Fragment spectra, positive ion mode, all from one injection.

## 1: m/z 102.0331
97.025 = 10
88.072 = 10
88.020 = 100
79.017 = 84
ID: Best ion formula, uncertain: C7H4N+. Another ion of the same compound would help confirm this. Much of the strong signal is not assigned to this ion. RT = 226 s

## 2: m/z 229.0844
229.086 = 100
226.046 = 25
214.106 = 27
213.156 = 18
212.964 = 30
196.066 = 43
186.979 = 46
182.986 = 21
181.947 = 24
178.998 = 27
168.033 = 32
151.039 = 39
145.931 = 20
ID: Best ion formula, uncertain: C14H13O3+. A better scan would help confirm this. Much of the strong signal is not assigned to this ion. RT = 252 s

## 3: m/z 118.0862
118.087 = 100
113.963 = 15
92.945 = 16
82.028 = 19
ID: Best ion formula, uncertain: C5H12NO2+. RT = 265 s

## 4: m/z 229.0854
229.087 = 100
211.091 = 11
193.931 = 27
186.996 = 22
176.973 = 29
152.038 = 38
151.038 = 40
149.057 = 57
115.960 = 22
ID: Composition C14H13O3+; not identified further. A better scan would help confirm this. Much of the strong signal is not assigned to this ion. RT = 268 s

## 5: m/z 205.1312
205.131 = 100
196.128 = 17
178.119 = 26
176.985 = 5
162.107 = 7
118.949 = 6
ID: Best ion formula, uncertain: C10H18N2NaO+. A better scan would help confirm this. RT = 203 s

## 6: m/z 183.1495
183.149 = 88 = C10H19N2O+ precursor
180.024 = 3
162.007 = 2
160.973 = 2
160.081 = 2
159.968 = 6
159.867 = 2
159.049 = 2
158.015 = 2
157.143 = 12
156.139 = 100 = C9H18NO+ (loss of HCN)
156.097 = 2
155.953 = 2
155.068 = 2
152.887 = 4
151.068 = 4
141.959 = 6
131.000 = 3
124.081 = 3
123.968 = 2
123.042 = 2
115.072 = 3
105.039 = 3
85.066 = 2
78.025 = 2
77.067 = 3
ID: Ion C10H19N2O+, likely [M+H]+ of C10H18N2O; structure open. A better scan would help confirm this. Estimated probability 0.92. RT = 205 s

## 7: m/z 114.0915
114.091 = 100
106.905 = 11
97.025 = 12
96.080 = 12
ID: Ion C6H12NO+, likely [M+H]+ of C6H11NO; structure open. RT = 302 s

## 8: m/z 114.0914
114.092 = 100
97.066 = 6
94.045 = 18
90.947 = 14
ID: Composition C6H12NO+; not identified further. RT = 239 s

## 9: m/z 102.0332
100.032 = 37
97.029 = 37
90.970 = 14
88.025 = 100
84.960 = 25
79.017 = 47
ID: Best ion formula, uncertain: C7H4N+. Another ion of the same compound would help confirm this. Much of the strong signal is not assigned to this ion. RT = 230 s

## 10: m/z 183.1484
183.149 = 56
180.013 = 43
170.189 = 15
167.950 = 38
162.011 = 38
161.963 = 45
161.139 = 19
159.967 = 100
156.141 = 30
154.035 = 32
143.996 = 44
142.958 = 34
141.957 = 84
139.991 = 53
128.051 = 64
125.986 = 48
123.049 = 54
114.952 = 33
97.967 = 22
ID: Composition C10H19N2O+; not identified further. A better scan would help confirm this. Much of the strong signal is not assigned to this ion. RT = 245 s

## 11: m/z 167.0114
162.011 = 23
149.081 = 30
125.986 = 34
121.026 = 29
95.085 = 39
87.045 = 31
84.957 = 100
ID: Neutral losses: HPO3 to 87.045. RT = 214 s

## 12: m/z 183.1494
183.149 = 100 = C10H19N2O+ precursor
180.811 = 5
177.981 = 10
177.947 = 5
171.072 = 5
169.963 = 5
160.976 = 5
159.967 = 19
157.141 = 22
156.138 = 100 = C9H18NO+ (loss of HCN)
156.045 = 6
155.803 = 7
155.068 = 5
151.069 = 4
144.912 = 6
143.963 = 7
141.959 = 15
131.973 = 6
131.009 = 5
123.080 = 5 = C8H11O+ (loss of C2H8N2)
113.961 = 8
102.093 = 5
99.090 = 6 = C5H11N2+ (loss of C5H8O)
97.967 = 14
97.121 = 5
94.885 = 4
85.071 = 4
76.912 = 4
ID: Ion C10H19N2O+, likely [M+H]+ of C10H18N2O; structure open. A better scan would help confirm this. Estimated probability 0.86. RT = 203 s

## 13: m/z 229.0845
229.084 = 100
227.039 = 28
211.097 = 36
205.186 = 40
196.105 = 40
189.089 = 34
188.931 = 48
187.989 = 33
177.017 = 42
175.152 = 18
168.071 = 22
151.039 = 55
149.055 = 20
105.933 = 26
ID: Composition C14H13O3+; not identified further. A better scan would help confirm this. Much of the strong signal is not assigned to this ion. RT = 223 s

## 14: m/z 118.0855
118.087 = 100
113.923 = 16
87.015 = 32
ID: Best ion formula, uncertain: C5H12NO2+. A better scan would help confirm this. RT = 208 s

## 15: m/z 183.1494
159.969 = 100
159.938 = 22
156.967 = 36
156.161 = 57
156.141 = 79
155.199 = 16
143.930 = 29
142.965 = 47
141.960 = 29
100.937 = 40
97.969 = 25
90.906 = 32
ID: Composition C10H19N2O+; not identified further. A better scan would help confirm this. Much of the strong signal is not assigned to this ion. RT = 237 s

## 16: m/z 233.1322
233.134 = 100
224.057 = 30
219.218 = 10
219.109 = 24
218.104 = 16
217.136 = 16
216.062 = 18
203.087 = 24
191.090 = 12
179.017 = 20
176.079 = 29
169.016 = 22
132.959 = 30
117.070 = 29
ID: Best ion formula, uncertain: C18H17+. May be an in-source fragment. Much of the strong signal is not assigned to this ion. RT = 254 s

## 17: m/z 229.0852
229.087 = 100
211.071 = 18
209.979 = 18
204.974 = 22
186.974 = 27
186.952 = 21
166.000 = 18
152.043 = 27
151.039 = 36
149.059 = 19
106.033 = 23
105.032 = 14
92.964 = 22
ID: Best ion formula, uncertain: C14H13O3+. A better scan would help confirm this. RT = 234 s

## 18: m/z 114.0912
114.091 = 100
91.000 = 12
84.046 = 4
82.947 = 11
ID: Best ion formula, uncertain: C6H12NO+. RT = 311 s

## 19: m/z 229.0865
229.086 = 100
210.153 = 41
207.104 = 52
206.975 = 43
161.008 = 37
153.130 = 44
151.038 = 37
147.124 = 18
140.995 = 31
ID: Composition C14H13O3+; not identified further. A better scan would help confirm this. Much of the strong signal is not assigned to this ion. RT = 219 s

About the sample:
Source given for the study: Homo sapiens
Instrument: maXis
Preparation in this study: Products extracted in 50:50 ethanol/water, dried, resuspended with internal standards (fluconazole, amitriptyline); UPLC C18 column, maXis Q-TOF, positive ESI, data-dependent MS/MS, m/z 80-2000.
Run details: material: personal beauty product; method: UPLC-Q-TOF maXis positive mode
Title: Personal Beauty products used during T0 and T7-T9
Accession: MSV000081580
